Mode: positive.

{"title": 1, "parent_mz": 318.1902, "charge_state": "1+", "mz": [98.9841, 113.0594, 133.9355, 183.1738, 206.0723, 267.1967, 278.9683, 300.1915, 301.1427, 301.2138], "int": [228, 999, 95, 904, 284, 98, 94, 108, 148, 391], "assignment": ["", "C6H9O2+", "", "C12H23O+ (C3H5NO5 lost)", "", "", "", "", "", ""]}
Call: Best ion formula, uncertain: C15H28NO6+. This scan alone may not settle the call. (p = 0.68). Elutes at 448 s.

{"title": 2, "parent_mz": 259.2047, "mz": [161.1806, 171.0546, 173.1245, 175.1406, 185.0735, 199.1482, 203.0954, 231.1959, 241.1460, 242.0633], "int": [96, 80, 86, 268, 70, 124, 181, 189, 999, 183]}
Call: Best ion formula, uncertain: C18H27O+. This scan alone may not settle the call. Much of the strong signal is not assigned to this ion. Elutes at 457 s.

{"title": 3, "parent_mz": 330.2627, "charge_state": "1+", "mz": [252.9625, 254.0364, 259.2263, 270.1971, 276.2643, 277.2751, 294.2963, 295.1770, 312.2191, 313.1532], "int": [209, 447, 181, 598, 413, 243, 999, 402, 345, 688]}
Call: Best ion formula, uncertain: C18H36NO4+. This scan alone may not settle the call. Much of the strong signal is not assigned to this ion. Elutes at 466 s.

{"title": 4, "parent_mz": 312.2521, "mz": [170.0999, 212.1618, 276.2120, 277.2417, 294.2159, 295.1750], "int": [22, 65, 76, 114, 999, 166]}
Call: Best ion formula, uncertain: C18H34NO3+. This ion alone may not settle the call. Much of the strong signal is not assigned to this ion. Elutes at 471 s.

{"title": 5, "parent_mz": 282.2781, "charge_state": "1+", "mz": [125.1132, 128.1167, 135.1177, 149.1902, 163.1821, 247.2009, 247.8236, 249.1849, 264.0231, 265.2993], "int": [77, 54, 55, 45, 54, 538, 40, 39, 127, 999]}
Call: Best ion formula, uncertain: C18H36NO+. Much of the strong signal is not assigned to this ion. Elutes at 474 s.

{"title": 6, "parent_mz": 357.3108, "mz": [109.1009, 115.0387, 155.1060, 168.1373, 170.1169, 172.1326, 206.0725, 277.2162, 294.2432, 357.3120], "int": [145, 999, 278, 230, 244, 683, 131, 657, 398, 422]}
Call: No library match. Tentative formulas, best first: C20H41N2O3+ (62% of fragment height). Low-mass fragments fit 115.0387 C5H7O3+, 109.1009 C8H13+. Elutes at 476 s.

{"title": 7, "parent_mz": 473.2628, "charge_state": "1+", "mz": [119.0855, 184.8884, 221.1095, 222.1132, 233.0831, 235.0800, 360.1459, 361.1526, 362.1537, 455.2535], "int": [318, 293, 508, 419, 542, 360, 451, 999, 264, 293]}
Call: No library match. No formula scored well. Mass differences fit H2O to 455.2535. Low-mass fragments fit 119.0855 C9H11+. Elutes at 480 s.

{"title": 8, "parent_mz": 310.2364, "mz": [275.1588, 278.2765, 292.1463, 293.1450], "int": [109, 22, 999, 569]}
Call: Composition C18H32NO3+; not identified further. This scan alone may not settle the call. Much of the strong signal is not assigned to this ion. Elutes at 484 s.

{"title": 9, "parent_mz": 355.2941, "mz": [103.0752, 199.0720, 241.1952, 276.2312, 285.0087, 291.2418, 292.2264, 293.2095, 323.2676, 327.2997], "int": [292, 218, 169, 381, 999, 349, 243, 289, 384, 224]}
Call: Reads as siloxane background ion. (p = 0.95). Elutes at 489 s.

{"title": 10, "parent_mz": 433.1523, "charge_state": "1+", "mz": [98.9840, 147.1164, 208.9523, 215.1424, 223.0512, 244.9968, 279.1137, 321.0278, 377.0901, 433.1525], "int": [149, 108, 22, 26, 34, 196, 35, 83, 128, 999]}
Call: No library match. Tentative formulas, best first: C24H27NaO4P+ (92% of fragment height). Mass differences fit C4H8 to 377.0901. Low-mass fragments fit 147.1164 C11H15+. Elutes at 491 s.

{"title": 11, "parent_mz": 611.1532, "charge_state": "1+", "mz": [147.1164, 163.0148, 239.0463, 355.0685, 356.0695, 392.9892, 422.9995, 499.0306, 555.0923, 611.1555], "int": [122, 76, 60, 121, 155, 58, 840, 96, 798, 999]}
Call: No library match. No formula scored well. Mass differences fit C4H8 to 555.0923. Low-mass fragments fit 147.1164 C11H15+. Elutes at 494 s.

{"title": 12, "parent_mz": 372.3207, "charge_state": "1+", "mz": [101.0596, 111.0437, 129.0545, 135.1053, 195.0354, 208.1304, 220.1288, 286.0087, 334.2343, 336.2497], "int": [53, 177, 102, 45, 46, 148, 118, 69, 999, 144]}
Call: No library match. No formula scored well. Low-mass fragments fit 129.0545 C6H9O3+, 101.0596 C5H9O2+. Elutes at 499 s.

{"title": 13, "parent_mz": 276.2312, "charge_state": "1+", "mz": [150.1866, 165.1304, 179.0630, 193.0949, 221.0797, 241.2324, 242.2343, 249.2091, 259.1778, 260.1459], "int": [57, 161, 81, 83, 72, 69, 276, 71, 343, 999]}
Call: Composition C18H30NO+; not identified further. This scan alone may not settle the call. Much of the strong signal is not assigned to this ion. Elutes at 501 s.

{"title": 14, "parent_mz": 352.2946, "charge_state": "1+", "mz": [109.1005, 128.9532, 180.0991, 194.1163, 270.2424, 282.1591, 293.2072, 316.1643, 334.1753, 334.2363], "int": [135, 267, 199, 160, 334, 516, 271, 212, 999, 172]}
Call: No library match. No formula scored well. Low-mass fragments fit 109.1005 C8H13+. Elutes at 503 s.

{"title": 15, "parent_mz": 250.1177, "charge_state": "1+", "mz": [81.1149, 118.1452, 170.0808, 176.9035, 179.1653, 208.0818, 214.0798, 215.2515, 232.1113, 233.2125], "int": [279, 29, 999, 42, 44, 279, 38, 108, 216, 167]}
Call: Best ion formula, uncertain: C12H16N3O3+. Much of the strong signal is not assigned to this ion. Elutes at 506 s.

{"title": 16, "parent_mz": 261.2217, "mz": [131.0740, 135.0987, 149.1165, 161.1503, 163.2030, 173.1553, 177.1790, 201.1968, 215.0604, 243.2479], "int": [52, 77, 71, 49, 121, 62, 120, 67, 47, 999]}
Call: Composition C18H29O+; not identified further. This scan alone may not settle the call. Much of the strong signal is not assigned to this ion. Elutes at 515 s.

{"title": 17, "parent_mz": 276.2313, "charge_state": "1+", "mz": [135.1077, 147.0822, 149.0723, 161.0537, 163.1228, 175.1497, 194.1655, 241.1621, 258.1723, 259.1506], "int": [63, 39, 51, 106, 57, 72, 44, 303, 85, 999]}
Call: Composition C18H30NO+; not identified further. This scan alone may not settle the call. Much of the strong signal is not assigned to this ion. Elutes at 516 s.

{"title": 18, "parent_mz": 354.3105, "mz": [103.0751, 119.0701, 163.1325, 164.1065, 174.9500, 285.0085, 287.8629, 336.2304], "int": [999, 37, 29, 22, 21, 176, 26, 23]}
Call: Reads as siloxane background ion. This scan alone may not settle the call. (p = 0.93). Elutes at 526 s.

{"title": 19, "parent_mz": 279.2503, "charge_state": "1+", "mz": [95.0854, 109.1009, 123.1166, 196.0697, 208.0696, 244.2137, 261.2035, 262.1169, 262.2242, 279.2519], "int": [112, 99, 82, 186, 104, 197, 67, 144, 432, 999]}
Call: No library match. No formula scored well. Mass differences fit NH3 to 262.2242, H2O + NH3 to 244.2137. Elutes at 530 s.

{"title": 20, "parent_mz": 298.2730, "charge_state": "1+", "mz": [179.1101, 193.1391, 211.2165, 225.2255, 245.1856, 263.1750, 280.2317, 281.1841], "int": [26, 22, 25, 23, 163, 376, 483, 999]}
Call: Best ion formula, uncertain: C18H36NO2+. This scan alone may not settle the call. Much of the strong signal is not assigned to this ion. Elutes at 536 s.

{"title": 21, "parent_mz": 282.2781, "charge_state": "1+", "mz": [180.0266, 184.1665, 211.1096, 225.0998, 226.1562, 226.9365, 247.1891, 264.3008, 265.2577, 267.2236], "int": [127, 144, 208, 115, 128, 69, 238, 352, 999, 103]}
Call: Best ion formula, uncertain: C18H36NO+. Much of the strong signal is not assigned to this ion. Elutes at 539 s.

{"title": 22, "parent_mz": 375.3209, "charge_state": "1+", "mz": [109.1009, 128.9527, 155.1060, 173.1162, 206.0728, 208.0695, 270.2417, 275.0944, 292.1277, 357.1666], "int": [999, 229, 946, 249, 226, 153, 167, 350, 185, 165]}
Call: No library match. No formula scored well. Low-mass fragments fit 109.1009 C8H13+. Elutes at 550 s.

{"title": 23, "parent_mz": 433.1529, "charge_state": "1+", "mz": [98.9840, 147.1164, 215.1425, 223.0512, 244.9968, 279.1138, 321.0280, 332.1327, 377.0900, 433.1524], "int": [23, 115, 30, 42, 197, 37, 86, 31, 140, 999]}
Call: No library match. No formula scored well. Mass differences fit C4H8 to 377.0900. Low-mass fragments fit 147.1164 C11H15+. Elutes at 556 s.

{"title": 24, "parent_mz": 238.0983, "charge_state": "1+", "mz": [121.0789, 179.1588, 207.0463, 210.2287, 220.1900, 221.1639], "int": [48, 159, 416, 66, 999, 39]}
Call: Composition C13H17ClNO+; not identified further. This scan alone may not settle the call. Much of the strong signal is not assigned to this ion. Elutes at 574 s.

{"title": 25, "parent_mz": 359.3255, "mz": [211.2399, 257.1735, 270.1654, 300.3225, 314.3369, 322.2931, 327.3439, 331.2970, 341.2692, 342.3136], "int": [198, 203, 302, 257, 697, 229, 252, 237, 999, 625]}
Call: Best ion formula, uncertain: C20H43N2O3+. This scan alone may not settle the call. Much of the strong signal is not assigned to this ion. Elutes at 578 s.

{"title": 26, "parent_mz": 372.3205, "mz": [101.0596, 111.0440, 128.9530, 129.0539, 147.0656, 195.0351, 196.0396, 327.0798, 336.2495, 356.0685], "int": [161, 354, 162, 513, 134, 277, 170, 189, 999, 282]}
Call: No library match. No formula scored well. Low-mass fragments fit 111.0440 C6H7O2+, 101.0596 C5H9O2+. Elutes at 579 s.

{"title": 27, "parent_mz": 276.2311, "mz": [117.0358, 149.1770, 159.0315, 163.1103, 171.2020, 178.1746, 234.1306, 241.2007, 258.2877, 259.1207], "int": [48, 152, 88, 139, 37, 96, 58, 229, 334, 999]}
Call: Composition C18H30NO+; not identified further. This scan alone may not settle the call. Much of the strong signal is not assigned to this ion. Elutes at 581 s.

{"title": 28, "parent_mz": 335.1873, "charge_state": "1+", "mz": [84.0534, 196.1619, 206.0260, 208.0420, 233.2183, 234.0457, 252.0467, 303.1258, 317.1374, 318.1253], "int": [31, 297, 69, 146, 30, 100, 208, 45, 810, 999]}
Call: Composition C19H28ClN2O+; not identified further. This scan alone may not settle the call. Much of the strong signal is not assigned to this ion. Elutes at 585 s.

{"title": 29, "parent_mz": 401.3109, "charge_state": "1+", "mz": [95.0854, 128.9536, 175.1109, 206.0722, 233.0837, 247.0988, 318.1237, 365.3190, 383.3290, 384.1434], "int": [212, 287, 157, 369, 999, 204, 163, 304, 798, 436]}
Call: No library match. No formula scored well. Low-mass fragments fit 95.0854 C7H11+. Elutes at 589 s.

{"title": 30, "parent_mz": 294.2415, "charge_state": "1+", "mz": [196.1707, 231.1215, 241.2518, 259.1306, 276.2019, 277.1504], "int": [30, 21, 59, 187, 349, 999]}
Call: Composition C18H32NO2+; not identified further. This scan alone may not settle the call. Much of the strong signal is not assigned to this ion. Elutes at 603 s.

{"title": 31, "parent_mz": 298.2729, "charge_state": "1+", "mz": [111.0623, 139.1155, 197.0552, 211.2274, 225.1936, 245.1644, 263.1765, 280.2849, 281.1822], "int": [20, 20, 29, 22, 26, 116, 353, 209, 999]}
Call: Best ion formula, uncertain: C18H36NO2+. This scan alone may not settle the call. Much of the strong signal is not assigned to this ion. Elutes at 604 s.

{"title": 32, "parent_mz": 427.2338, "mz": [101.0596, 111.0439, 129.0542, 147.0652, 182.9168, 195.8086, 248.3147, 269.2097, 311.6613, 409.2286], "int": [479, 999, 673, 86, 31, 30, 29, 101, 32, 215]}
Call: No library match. Tentative formulas, best first: C19H41O6P2+ (70% of fragment height). Low-mass fragments fit 111.0439 C6H7O2+, 101.0596 C5H9O2+. Elutes at 605 s.

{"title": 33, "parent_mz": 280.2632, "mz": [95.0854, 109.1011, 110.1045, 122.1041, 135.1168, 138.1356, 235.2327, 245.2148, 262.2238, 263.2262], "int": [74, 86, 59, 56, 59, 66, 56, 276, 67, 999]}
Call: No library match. No formula scored well. Low-mass fragments fit 135.1168 C10H15+, 109.1011 C8H13+, 95.0854 C7H11+. Elutes at 614 s.

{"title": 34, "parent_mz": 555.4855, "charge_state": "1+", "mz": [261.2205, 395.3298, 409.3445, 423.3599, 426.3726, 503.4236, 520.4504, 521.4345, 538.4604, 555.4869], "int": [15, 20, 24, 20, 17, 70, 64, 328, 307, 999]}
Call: Best ion formula, uncertain: C36H63N2O2+. This scan alone may not settle the call. Elutes at 615 s.

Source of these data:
Species: Mus musculus
Instrument: LTQ Orbitrap Velos
Preparation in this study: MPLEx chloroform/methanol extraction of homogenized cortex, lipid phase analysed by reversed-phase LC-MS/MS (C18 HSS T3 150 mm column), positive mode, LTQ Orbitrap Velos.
Sample metadata: method: LC-MS/MS lipidomics, positive mode, C18 150 mm; treatment: West Nile virus E218A mutant; extract: MPLEx chloroform/methanol, lipid phase; material: brain cortex; time: 1 days; strain: C57BL/6J
Title: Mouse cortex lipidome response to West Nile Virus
